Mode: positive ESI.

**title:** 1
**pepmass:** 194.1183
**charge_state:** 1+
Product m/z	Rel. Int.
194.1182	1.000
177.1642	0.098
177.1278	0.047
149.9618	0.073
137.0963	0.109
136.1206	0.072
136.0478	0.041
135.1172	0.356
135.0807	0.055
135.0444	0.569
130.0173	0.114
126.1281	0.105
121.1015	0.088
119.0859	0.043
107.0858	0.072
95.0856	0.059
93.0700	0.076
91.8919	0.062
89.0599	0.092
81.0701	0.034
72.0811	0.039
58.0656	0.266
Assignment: Ion formula probably C11H16NO2+. Estimated probability 0.80. tR 2.8 min.
Annotated peaks: 194.1182 C11H16NO2+ precursor; 137.0963 C9H13O+ (loss of C2H3NO); 135.1172 C10H15+ (loss of CHNO2); 135.0807 C9H11O+ (loss of C2H5NO); 135.0444 C8H7O2+ (loss of C3H9N); 121.1015 C9H13+ (loss of C2H3NO2); 119.0859 C9H11+ (loss of C2H5NO2); 107.0858 C8H11+ (loss of C3H5NO2); 95.0856 C7H11+ (loss of C4H5NO2); 93.0700 C7H9+; 81.0701 C6H9+; 72.0811 C4H10N+; 58.0656 C3H8N+
Structure candidates, most likely first: (3-carboxyphenyl)methyl-trimethylazanium, C[N+](C)(C)Cc1cccc(C(=O)O)c1 as [M]+: 0.30; (4-carboxyphenyl)methyl-trimethylazanium, C[N+](C)(C)Cc1ccc(C(=O)O)cc1 as [M]+: 0.17; 1,3-Benzodioxolylbutanamine, CCC(N)Cc1ccc2c(c1)OCO2 as [M+H]+: 0.07; not listed: 0.46

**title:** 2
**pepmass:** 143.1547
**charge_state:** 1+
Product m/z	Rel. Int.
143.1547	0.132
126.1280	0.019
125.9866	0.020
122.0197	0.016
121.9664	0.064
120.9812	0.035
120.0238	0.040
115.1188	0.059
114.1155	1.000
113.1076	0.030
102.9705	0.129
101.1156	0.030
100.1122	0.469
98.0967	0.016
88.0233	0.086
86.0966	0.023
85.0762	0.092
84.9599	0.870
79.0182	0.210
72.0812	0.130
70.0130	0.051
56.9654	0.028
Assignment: C8H19N2+; most likely C8H18N2 as [M+H]+. No structure assigned. Estimated probability 0.75. tR 3.0 min.
Annotated peaks: 143.1547 C8H19N2+ precursor; 100.1122 C6H14N+ (loss of C2H5N); 85.0762 C4H9N2+ (loss of C4H10); 72.0812 C4H10N+ (loss of C4H9N)

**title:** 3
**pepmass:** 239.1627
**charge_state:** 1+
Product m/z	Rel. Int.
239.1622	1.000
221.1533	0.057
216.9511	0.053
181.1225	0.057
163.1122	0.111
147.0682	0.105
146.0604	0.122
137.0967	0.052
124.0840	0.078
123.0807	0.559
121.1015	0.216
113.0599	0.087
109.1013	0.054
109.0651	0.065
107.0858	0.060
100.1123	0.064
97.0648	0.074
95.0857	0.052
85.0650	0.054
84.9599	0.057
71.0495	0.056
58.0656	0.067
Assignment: Mass differences fit H2O to 221.1533. Low-mass fragments fit 163.1122 C11H15O+, 123.0807 C8H11O+, 121.1015 C9H13+, 113.0599 C6H9O2+, 109.1013 C8H13+, 109.0651 C7H9O+, 107.0858 C8H11+, 100.1123 C6H14N+, 97.0648 C6H9O+, 95.0857 C7H11+, 85.0650 C5H9O+, 71.0495 C4H7O+, 58.0656 C3H8N+. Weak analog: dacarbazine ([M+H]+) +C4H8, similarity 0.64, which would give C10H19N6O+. tR 3.1 min.

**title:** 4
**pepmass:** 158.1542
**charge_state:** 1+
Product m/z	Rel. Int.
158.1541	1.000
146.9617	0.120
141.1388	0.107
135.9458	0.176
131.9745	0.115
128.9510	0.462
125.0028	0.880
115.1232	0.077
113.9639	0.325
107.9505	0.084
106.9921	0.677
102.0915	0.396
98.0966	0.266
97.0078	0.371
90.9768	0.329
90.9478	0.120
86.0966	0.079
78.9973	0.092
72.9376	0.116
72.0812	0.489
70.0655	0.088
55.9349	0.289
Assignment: Ion formula probably C9H20NO+. Much of the strong signal is not assigned to this ion. tR 2.8 min.

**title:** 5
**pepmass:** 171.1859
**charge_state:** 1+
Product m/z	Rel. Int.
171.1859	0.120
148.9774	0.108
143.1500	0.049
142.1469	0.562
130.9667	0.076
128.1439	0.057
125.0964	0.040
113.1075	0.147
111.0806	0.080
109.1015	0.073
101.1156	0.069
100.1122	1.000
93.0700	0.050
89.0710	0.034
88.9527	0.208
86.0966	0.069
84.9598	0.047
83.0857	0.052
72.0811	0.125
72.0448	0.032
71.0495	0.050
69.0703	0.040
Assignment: C10H23N2+; most likely C10H22N2 as [M+H]+. No structure assigned. Estimated probability 0.87. tR 2.7 min.
Annotated peaks: 171.1859 C10H23N2+ precursor; 128.1439 C8H18N+ (loss of C2H5N); 113.1075 C6H13N2+ (loss of C4H10); 100.1122 C6H14N+ (loss of C4H9N); 93.0700 C7H9+ (loss of C3H14N2); 86.0966 C5H12N+ (loss of C5H11N); 83.0857 C6H11+ (loss of C4H12N2); 72.0811 C4H10N+ (loss of C6H13N)
Structure candidates for C10H22N2 [M+H]+, most likely first: N,N,N',N'-tetraethylethene-1,2-diamine, CCN(C=CN(CC)CC)CC: 0.17; not listed: 0.83

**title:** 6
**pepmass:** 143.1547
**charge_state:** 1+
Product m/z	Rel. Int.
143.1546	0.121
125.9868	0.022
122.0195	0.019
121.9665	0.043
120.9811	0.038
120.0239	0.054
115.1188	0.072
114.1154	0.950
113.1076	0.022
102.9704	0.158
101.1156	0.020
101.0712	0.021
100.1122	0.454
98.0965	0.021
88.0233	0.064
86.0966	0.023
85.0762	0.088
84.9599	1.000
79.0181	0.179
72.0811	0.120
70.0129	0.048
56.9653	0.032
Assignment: C8H19N2+; most likely C8H18N2 as [M+H]+. No structure assigned. Estimated probability 0.75. tR 2.9 min.
Annotated peaks: 143.1546 C8H19N2+ precursor; 100.1122 C6H14N+ (loss of C2H5N); 85.0762 C4H9N2+ (loss of C4H10); 72.0811 C4H10N+ (loss of C4H9N)

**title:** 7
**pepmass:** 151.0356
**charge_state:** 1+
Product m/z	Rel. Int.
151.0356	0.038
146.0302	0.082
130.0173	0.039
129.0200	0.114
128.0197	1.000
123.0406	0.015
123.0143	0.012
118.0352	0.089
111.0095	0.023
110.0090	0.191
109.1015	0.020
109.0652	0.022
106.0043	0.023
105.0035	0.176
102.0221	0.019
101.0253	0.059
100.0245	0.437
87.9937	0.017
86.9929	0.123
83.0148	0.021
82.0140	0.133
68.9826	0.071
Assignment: Likely magnesium adduct ion: MgC5H7N2O2+. Estimated probability 0.79. tR 2.6 min.

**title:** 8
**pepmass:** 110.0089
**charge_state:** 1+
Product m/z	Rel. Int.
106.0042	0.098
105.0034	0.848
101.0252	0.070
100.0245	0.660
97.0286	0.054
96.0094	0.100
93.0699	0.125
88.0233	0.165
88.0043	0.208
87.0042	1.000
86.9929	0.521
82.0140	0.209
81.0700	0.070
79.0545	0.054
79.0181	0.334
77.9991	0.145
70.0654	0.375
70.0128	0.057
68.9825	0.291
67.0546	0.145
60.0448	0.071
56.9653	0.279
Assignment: Likely magnesium adduct ion: MgC3H4NO2+. Estimated probability 0.94. tR 2.9 min.

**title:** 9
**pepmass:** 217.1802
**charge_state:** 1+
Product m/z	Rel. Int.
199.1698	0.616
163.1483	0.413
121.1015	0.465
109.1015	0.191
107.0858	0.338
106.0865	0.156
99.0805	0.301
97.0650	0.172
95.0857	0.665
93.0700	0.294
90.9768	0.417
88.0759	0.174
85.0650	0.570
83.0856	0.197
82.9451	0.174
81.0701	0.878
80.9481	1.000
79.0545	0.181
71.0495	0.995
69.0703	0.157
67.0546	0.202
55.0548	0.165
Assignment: C12H25O3+; most likely C12H24O3 as [M+H]+. No structure assigned. Estimated probability 0.95. tR 2.8 min.
Annotated peaks: 199.1698 C12H23O2+ (loss of H2O); 163.1483 C12H19+ (loss of 3 H2O); 121.1015 C9H13+ (loss of C3H12O3); 109.1015 C8H13+; 107.0858 C8H11+; 99.0805 C6H11O+; 97.0650 C6H9O+; 95.0857 C7H11+; 93.0700 C7H9+; 85.0650 C5H9O+; 83.0856 C6H11+; 81.0701 C6H9+; 79.0545 C6H7+; 71.0495 C4H7O+; 69.0703 C5H9+; 67.0546 C5H7+; 55.0548 C4H7+

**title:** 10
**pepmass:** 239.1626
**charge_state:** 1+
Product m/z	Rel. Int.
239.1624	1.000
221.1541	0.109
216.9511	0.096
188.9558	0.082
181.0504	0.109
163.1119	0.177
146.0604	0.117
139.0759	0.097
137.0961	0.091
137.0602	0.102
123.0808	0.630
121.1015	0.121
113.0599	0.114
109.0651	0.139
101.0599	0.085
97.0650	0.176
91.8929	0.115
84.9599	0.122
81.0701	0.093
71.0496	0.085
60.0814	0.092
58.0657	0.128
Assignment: C12H24NaO3+; most likely C12H24O3 as [M+Na]+. No structure assigned. Another ion of the same compound would help confirm this. Estimated probability 0.88. tR 2.7 min.
Annotated peaks: 239.1624 C12H24NaO3+ precursor; 137.0961 C9H13O+; 123.0808 C8H11O+; 121.1015 C9H13+; 113.0599 C6H9O2+; 109.0651 C7H9O+; 101.0599 C5H9O2+; 97.0650 C6H9O+; 81.0701 C6H9+; 71.0496 C4H7O+

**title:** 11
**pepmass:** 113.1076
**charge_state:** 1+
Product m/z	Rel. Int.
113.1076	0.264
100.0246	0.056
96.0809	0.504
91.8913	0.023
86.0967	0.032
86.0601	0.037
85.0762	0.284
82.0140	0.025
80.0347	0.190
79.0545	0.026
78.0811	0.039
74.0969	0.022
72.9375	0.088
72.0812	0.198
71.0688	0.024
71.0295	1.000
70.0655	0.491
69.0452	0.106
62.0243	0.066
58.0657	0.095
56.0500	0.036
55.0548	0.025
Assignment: C6H13N2+; most likely C6H12N2 as [M+H]+. No structure assigned. Estimated probability 0.90. tR 3.1 min.
Annotated peaks: 113.1076 C6H13N2+ precursor; 96.0809 C6H10N+ (loss of NH3); 85.0762 C4H9N2+ (loss of C2H4); 72.0812 C4H10N+ (loss of C2H3N); 70.0655 C4H8N+ (loss of C2H5N); 69.0452 C3H5N2+ (loss of C3H8); 58.0657 C3H8N+ (loss of C3H5N)

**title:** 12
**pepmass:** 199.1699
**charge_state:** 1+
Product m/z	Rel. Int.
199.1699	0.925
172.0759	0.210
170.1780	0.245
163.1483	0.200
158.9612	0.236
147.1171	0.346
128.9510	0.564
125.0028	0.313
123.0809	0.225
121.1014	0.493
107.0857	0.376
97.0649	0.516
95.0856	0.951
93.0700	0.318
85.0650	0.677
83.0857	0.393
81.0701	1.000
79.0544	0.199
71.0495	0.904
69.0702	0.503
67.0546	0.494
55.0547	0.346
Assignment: C12H23O2+; most likely C12H22O2 as [M+H]+. No structure assigned. Estimated probability 0.74. tR 2.9 min.
Annotated peaks: 199.1699 C12H23O2+ precursor; 163.1483 C12H19+ (loss of 2 H2O); 147.1171 C11H15+ (loss of CH8O2); 121.1014 C9H13+ (loss of C3H10O2); 107.0857 C8H11+ (loss of C4H12O2); 97.0649 C6H9O+; 95.0856 C7H11+; 93.0700 C7H9+; 85.0650 C5H9O+; 83.0857 C6H11+; 81.0701 C6H9+; 79.0544 C6H7+; 71.0495 C4H7O+; 69.0702 C5H9+; 67.0546 C5H7+; 55.0547 C4H7+

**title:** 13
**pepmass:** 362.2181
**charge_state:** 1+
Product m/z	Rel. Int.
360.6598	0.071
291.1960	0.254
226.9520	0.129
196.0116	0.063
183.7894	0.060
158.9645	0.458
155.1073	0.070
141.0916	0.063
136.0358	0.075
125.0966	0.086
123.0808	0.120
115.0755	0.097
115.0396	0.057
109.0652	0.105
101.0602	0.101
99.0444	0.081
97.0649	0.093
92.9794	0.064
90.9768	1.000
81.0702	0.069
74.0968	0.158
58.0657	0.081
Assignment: Ion formula probably C17H32NO7+. The call may need more than this one scan. Much of the strong signal is not assigned to this ion. tR 2.7 min.

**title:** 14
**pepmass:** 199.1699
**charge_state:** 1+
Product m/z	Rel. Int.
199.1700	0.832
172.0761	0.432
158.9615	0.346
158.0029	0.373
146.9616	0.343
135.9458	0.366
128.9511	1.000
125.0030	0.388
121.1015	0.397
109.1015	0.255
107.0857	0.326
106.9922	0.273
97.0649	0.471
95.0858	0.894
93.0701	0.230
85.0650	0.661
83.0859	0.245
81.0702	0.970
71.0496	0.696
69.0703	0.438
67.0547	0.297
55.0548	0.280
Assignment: C12H23O2+; most likely C12H22O2 as [M+H]+. No structure assigned. Estimated probability 0.74. tR 2.7 min.
Annotated peaks: 199.1700 C12H23O2+ precursor; 121.1015 C9H13+ (loss of C3H10O2); 109.1015 C8H13+ (loss of C4H10O2); 107.0857 C8H11+ (loss of C4H12O2); 97.0649 C6H9O+; 95.0858 C7H11+; 93.0701 C7H9+; 85.0650 C5H9O+; 83.0859 C6H11+; 81.0702 C6H9+; 71.0496 C4H7O+; 69.0703 C5H9+; 67.0547 C5H7+; 55.0548 C4H7+

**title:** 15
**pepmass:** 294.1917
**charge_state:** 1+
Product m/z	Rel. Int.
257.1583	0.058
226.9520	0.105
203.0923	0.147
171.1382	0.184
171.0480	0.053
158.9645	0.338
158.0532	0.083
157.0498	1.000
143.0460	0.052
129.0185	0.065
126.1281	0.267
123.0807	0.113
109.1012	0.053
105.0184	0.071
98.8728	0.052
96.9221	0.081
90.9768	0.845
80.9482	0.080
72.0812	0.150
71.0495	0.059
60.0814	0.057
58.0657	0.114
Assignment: Ion formula probably C13H28NO6+. Estimated probability 0.69. tR 2.6 min.
Annotated peaks: 171.1382 C10H19O2+; 157.0498 C7H9O4+; 129.0185 C5H5O4+; 123.0807 C8H11O+; 109.1012 C8H13+; 105.0184 C3H5O4+; 71.0495 C4H7O+

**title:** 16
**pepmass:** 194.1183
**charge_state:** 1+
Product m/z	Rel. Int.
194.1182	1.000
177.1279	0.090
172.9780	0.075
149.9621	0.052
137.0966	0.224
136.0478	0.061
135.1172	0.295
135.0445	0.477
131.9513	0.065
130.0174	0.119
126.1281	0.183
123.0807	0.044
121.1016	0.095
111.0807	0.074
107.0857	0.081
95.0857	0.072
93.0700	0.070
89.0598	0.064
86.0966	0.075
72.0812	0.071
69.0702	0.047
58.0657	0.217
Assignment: C11H16NO2+; most likely C11H15NO2 as [M+H]+. No structure assigned. Estimated probability 0.80. tR 3.1 min.
Annotated peaks: 194.1182 C11H16NO2+ precursor; 137.0966 C9H13O+ (loss of C2H3NO); 135.1172 C10H15+ (loss of CHNO2); 135.0445 C8H7O2+ (loss of C3H9N); 123.0807 C8H11O+ (loss of C3H5NO); 121.1016 C9H13+ (loss of C2H3NO2); 111.0807 C7H11O+ (loss of C4H5NO); 107.0857 C8H11+ (loss of C3H5NO2); 95.0857 C7H11+ (loss of C4H5NO2); 93.0700 C7H9+; 86.0966 C5H12N+; 72.0812 C4H10N+; 69.0702 C5H9+; 58.0657 C3H8N+

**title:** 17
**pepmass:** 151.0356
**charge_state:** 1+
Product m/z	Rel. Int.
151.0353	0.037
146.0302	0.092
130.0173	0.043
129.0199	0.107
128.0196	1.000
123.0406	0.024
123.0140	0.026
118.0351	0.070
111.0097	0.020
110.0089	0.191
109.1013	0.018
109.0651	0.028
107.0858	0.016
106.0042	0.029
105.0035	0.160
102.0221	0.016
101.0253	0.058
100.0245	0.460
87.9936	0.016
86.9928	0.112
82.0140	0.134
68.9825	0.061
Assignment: Likely magnesium adduct ion: MgC5H7N2O2+. Estimated probability 0.79. tR 2.8 min.

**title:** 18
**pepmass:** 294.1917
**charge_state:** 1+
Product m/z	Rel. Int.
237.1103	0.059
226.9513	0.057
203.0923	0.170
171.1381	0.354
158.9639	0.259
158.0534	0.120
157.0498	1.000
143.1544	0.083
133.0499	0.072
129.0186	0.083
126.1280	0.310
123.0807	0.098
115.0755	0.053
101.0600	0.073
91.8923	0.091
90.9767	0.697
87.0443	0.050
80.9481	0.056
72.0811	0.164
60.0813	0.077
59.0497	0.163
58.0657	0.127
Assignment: Ion formula probably C13H28NO6+. Estimated probability 0.69. tR 2.8 min.
Annotated peaks: 171.1381 C10H19O2+; 157.0498 C7H9O4+; 133.0499 C5H9O4+; 129.0186 C5H5O4+; 123.0807 C8H11O+; 115.0755 C6H11O2+; 101.0600 C5H9O2+; 87.0443 C4H7O2+; 59.0497 C3H7O+

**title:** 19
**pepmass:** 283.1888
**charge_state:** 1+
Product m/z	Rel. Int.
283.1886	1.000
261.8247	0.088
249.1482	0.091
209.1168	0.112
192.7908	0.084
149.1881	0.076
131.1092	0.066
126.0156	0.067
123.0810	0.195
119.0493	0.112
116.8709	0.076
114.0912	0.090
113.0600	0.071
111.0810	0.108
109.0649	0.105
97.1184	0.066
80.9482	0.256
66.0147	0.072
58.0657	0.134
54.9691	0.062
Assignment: Low-mass fragments fit 113.0600 C6H9O2+, 109.0649 C7H9O+, 58.0657 C3H8N+. tR 2.8 min.

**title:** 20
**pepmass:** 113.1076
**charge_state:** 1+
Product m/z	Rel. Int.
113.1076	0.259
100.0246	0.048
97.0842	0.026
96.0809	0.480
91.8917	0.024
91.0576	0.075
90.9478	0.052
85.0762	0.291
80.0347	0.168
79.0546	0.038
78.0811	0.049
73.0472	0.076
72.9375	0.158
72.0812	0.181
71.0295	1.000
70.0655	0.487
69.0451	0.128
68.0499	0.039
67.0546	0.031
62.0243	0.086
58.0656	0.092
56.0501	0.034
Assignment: C6H13N2+; most likely C6H12N2 as [M+H]+. No structure assigned. Estimated probability 0.89. tR 2.7 min.
Annotated peaks: 113.1076 C6H13N2+ precursor; 96.0809 C6H10N+ (loss of NH3); 85.0762 C4H9N2+ (loss of C2H4); 72.0812 C4H10N+ (loss of C2H3N); 70.0655 C4H8N+ (loss of C2H5N); 69.0451 C3H5N2+ (loss of C3H8); 58.0656 C3H8N+ (loss of C3H5N)

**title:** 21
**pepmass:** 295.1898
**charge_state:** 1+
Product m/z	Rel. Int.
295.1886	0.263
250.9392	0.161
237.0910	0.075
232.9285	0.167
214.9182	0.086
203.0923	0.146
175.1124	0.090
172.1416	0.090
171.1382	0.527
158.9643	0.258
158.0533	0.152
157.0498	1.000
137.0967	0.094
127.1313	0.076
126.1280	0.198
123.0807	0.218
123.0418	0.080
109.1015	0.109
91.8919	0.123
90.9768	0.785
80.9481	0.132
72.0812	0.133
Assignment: Low-mass fragments fit 171.1382 C10H19O2+, 157.0498 C7H9O4+, 137.0967 C9H13O+, 126.1280 C8H16N+, 123.0807 C8H11O+, 109.1015 C8H13+, 72.0812 C4H10N+. tR 3.1 min.

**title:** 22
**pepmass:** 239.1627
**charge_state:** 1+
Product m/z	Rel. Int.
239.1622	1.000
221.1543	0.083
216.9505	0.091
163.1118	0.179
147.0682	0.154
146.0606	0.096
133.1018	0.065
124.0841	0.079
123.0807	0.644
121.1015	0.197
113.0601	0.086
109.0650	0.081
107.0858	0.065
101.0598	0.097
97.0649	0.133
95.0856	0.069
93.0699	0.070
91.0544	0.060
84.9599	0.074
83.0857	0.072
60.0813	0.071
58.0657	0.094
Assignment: Ion formula probably C12H24NaO3+. Another ion of the same compound would help confirm this. Estimated probability 0.73. tR 2.9 min.
Annotated peaks: 239.1622 C12H24NaO3+ precursor; 133.1018 C10H13+; 123.0807 C8H11O+; 121.1015 C9H13+; 113.0601 C6H9O2+; 109.0650 C7H9O+; 107.0858 C8H11+; 101.0598 C5H9O2+; 97.0649 C6H9O+; 95.0856 C7H11+; 93.0699 C7H9+; 91.0544 C7H7+; 83.0857 C6H11+

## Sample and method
Acquired on: Q Exactive
Run type: blank
Title: U19 T1000 Serum Untargeted Metabolomics
Tags: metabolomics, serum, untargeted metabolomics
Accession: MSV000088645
